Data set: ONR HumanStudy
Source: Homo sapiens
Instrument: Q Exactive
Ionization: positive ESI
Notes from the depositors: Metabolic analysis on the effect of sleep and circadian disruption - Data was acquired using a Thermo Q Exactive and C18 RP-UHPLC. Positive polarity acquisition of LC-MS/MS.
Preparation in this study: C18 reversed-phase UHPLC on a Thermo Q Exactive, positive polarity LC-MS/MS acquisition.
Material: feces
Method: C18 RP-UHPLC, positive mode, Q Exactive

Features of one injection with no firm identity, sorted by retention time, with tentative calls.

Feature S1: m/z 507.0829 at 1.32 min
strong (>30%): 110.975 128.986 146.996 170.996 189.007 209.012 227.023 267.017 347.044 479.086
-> Likely metal adduct ion. Confidence 0.75.

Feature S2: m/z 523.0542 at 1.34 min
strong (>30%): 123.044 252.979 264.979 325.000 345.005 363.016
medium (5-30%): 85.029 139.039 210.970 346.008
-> Small ions: 85.029 C4H5O2+. Candidate ion formulas, none certain: C22H19O13S+, score 0.13.

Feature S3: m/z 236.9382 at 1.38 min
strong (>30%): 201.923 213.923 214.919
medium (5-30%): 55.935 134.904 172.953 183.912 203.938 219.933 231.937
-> Likely inorganic or metal-containing ion. Confidence 0.80.

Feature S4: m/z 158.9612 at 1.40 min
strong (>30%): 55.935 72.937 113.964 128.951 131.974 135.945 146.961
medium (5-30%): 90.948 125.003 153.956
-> Likely inorganic or metal-containing ion. Confidence 0.80.

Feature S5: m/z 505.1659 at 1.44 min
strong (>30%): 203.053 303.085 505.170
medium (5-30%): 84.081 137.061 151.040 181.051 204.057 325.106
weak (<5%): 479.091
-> Peaks explained: 325.106 C17H18NaO5+, 203.053 C6H12NaO6+, 151.040 C8H7O3+. [M+Na]+ of C23H30O11; probably Hovetrichoside A, COc1cc(C(CO)C(OC2OC(CO)C(O)C(O)C2O)c2ccc(O)c(OC)c2)ccc1O or a near isomer. Confidence 0.88.
Candidates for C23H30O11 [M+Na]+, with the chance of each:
  35% Hovetrichoside A, COc1cc(C(CO)C(OC2OC(CO)C(O)C(O)C2O)c2ccc(O)c(OC)c2)ccc1O
  65% other

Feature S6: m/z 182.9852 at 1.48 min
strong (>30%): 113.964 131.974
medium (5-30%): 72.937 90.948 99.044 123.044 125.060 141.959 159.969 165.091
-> Likely inorganic or metal-containing ion. Confidence 0.80.

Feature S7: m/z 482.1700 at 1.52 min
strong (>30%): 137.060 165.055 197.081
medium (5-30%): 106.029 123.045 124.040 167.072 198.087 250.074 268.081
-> Candidate ion formulas, none certain: C19H32NO11S+, score 0.09.

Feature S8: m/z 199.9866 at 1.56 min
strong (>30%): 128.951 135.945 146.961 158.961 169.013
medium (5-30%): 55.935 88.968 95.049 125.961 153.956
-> Likely metal adduct ion. Confidence 0.62.

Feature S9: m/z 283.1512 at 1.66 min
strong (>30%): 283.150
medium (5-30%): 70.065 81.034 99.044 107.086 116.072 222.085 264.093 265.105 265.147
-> Small ions: 116.072 C5H10NO2+, 107.086 C8H11+, 70.065 C4H8N+. Often a marker: 70.065 (proline immonium); isomers are possible.

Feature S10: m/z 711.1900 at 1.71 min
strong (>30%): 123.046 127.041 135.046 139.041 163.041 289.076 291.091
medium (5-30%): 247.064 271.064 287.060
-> Fragment formulas: 291.091 C8H19O11+, 289.076 C8H17O11+, 287.060 C8H15O11+, 271.064 C8H15O10+, 247.064 C6H15O10+. Likely formula C35H34O16 ([M+H]+, ion C35H35O16+). Much of the strong signal is not assigned to this ion.

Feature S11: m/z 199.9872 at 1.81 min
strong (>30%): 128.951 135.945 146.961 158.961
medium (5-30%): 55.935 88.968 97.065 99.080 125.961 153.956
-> Likely inorganic or metal-containing ion. Confidence 0.80.

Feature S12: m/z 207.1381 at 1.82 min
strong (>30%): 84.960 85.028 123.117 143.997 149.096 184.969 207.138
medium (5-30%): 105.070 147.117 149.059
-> Neutral losses: C2H4O2 to 147.117. Peaks explained: 123.117 C9H15+, 85.028 C4H5O2+. Likely formula C13H18O2 ([M+H]+, ion C13H19O2+). Confidence 0.86.

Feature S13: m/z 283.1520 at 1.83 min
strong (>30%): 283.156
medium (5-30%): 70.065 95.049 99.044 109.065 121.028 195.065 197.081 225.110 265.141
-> Neutral losses: H2O to 265.141. Small ions: 70.065 C4H8N+. Often a marker: 70.065 (proline immonium); isomers are possible.

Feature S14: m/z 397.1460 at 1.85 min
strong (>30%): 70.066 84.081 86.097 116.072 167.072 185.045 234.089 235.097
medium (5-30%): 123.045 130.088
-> Small ions: 123.045 C7H7O2+, 116.072 C5H10NO2+, 86.097 C5H12N+, 84.081 C5H10N+, 70.066 C4H8N+. Often a marker: 86.097 (leucine or isoleucine immonium), 84.081 (lysine or pipecolate immonium), 70.066 (proline immonium); isomers are possible.

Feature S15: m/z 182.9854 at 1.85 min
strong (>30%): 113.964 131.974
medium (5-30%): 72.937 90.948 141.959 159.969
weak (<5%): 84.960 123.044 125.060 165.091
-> Likely inorganic or metal-containing ion. Confidence 0.80.

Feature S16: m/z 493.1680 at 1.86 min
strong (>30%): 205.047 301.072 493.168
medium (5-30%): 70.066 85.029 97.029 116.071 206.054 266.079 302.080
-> Small ions: 116.071 C5H10NO2+, 85.029 C4H5O2+, 70.066 C4H8N+. Candidate ion formulas, none certain: C19H29N2O13+, score 0.09.

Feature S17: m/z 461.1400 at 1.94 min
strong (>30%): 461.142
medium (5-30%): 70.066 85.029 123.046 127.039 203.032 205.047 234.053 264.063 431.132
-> Neutral losses: CH2O to 431.132. Small ions: 85.029 C4H5O2+, 70.066 C4H8N+. Often a marker: 70.066 (proline immonium); isomers are possible. Candidate ion formulas, none certain: C18H25N2O12+, score 0.18.

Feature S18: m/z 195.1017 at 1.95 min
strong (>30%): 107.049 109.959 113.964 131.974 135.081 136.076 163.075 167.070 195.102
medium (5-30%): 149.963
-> Neutral losses: C2H4 to 167.070, CH4O to 163.075, C2H4O2 to 135.081. Peaks explained: 163.075 C10H11O2+, 107.049 C7H7O+. Ion formula probably C11H15O3+.

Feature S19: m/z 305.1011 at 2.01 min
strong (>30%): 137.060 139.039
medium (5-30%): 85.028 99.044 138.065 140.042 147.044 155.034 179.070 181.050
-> Peaks explained: 181.050 C9H9O4+, 179.070 C10H11O3+, 155.034 C7H7O4+, 147.044 C9H7O2+, 139.039 C7H7O3+, 137.060 C8H9O2+. Tentatively Symplocosidin, COc1cc(C2Oc3cc(O)cc(O)c3CC2O)ccc1O (C16H16O6, [M+H]+). Confidence 0.54.
Candidates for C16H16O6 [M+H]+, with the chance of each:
  54% Symplocosidin, COc1cc(C2Oc3cc(O)cc(O)c3CC2O)ccc1O
  10% 4'-O-Methylcatechin, COc1ccc(C2Oc3cc(O)cc(O)c3CC2O)cc1O
  36% other

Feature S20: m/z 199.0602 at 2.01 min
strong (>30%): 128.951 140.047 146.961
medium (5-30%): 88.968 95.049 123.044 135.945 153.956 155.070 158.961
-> Neutral losses: CO2 to 155.070. Fragment formulas: 155.070 C8H11O3+, 123.044 C7H7O2+, 95.049 C6H7O+. Likely formula C9H10O5 ([M+H]+, ion C9H11O5+). Much of the strong signal is not assigned to this ion.

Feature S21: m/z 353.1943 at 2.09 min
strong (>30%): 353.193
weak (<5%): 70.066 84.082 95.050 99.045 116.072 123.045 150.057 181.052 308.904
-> Small ions: 116.072 C5H10NO2+, 99.045 C5H7O2+, 84.082 C5H10N+, 70.066 C4H8N+. Often a marker: 84.082 (lysine or pipecolate immonium), 70.066 (proline immonium); isomers are possible.

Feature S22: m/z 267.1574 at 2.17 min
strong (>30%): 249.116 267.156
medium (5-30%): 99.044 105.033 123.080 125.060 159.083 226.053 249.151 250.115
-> Not annotated.

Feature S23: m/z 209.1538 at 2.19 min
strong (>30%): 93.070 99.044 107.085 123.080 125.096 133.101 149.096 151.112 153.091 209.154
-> Neutral losses: C4H8 to 153.091. Fragment formulas: 151.112 C10H15O+, 133.101 C10H13+, 125.096 C8H13O+, 123.080 C8H11O+, 99.044 C5H7O2+, 93.070 C7H9+. Likely formula C13H20O2 ([M+H]+, ion C13H21O2+). Confidence 0.77.
Candidates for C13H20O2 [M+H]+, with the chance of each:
  11% CC(=O)C=CC12OC1(C)CCCC2(C)C
  9% 3,5,5-trimethyl-4-(3-oxobutyl)cyclohex-2-en-1-one, CC(=O)CCC1C(C)=CC(=O)CC1(C)C
  80% other

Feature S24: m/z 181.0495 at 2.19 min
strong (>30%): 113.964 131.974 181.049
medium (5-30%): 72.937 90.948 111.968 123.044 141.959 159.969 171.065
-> The ion is C9H9O4+. May be an in-source fragment. Much of the strong signal is not assigned to this ion.

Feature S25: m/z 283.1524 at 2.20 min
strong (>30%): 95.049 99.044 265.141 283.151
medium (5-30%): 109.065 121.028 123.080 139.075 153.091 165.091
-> Neutral losses: H2O to 265.141. Candidate ion formulas, none certain: C15H23O5+, score 0.85. If C15H23O5+: peaks explained: 265.141 C15H21O4+, 99.044 C5H7O2+, 95.049 C6H7O+. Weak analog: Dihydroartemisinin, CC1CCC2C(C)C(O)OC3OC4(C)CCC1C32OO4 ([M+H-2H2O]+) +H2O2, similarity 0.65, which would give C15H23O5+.

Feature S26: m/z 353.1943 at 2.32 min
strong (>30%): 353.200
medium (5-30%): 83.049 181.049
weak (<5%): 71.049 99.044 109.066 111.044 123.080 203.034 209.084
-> Small ions: 109.066 C7H9O+.

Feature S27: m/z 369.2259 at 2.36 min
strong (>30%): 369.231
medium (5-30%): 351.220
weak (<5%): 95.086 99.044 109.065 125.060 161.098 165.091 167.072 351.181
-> Small ions: 95.086 C7H11+.

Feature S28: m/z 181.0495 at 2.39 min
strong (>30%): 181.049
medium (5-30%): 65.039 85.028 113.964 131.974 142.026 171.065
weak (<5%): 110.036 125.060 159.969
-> Fragments: 125.060 C7H9O2+, 85.028 C4H5O2+, 65.039 C5H5+. The ion is C9H9O4+. May be an in-source fragment. Confidence 0.99.

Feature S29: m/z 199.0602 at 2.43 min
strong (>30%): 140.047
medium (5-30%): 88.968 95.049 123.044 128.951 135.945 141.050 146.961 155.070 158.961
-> Neutral losses: CO2 to 155.070. Peaks explained: 155.070 C8H11O3+, 123.044 C7H7O2+, 95.049 C6H7O+. Tentatively Syringic acid, COc1cc(C(=O)O)cc(OC)c1O or a related isomer (C9H10O5, [M+H]+). Class: Benzene and substituted derivatives. Confidence 0.55.
Candidates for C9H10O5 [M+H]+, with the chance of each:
  42% Syringic acid, COc1cc(C(=O)O)cc(OC)c1O
  18% 3-Hydroxy-4,5-dimethoxybenzoic acid, COc1cc(C(=O)O)cc(O)c1OC
  40% other

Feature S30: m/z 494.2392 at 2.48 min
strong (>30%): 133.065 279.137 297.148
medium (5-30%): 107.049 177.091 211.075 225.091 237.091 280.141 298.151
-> Peaks explained: 297.148 C19H21O3+, 237.091 C16H13O2+, 133.065 C9H9O+, 107.049 C7H7O+. Likely formula C25H32O9 ([M+NH4]+, ion C25H36NO9+). Confidence 0.98.
